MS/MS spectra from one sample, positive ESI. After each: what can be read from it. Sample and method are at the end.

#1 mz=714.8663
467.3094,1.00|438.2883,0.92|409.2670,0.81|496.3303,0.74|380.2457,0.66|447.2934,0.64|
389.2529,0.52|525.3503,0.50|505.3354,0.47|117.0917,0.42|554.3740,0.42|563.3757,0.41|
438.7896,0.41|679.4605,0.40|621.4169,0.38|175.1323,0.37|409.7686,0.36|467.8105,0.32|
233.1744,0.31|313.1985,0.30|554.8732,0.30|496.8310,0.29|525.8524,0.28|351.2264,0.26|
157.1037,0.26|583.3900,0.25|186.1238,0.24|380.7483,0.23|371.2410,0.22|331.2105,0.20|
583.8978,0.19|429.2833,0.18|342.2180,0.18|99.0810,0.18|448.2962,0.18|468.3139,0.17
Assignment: Small ions: 117.0917 C6H13O2+, 99.0810 C6H11O+. RT 12.7 min.

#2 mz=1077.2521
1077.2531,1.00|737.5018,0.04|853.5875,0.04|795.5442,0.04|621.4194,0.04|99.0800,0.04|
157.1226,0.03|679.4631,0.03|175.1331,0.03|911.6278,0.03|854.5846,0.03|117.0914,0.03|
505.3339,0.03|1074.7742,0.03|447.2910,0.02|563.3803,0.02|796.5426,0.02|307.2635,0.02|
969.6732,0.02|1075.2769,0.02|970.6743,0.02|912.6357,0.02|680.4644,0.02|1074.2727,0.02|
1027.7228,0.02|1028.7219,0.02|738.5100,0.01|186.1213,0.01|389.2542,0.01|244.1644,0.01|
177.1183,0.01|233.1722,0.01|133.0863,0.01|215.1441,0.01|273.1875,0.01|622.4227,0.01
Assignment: Small ions: 157.1226 C9H17O2+, 133.0863 C6H13O3+, 117.0914 C6H13O2+. RT 12.5 min.

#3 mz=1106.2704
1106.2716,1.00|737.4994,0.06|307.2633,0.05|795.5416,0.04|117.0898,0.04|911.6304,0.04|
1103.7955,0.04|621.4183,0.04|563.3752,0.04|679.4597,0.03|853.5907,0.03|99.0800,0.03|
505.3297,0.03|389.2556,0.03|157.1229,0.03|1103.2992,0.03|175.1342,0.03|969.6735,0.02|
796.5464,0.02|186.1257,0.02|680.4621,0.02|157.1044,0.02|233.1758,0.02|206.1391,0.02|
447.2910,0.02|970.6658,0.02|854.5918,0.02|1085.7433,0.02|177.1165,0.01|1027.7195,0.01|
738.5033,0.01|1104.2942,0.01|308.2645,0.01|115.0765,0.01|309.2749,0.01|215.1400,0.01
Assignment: Small ions: 157.1229 C9H17O2+. RT 12.9 min.

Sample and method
Source given for the study: food metagenome
MS platform: maXis
Preparation in this study: Ethanol extraction of food samples; C18 reversed-phase UHPLC on a Bruker maXis Impact, positive-mode LC-MS/MS.
This injection: method: C18 RP-UHPLC, positive mode, maXis Impact; extract: ethanol; material: primate browse biscuit 57; food group: Grain_mixtures_zoo_foods_corn_base
Project: GFOP - Food - Plate15 grain
Tags: Global FoodOmics, GFOP, food, grain, metabolome, microbiome
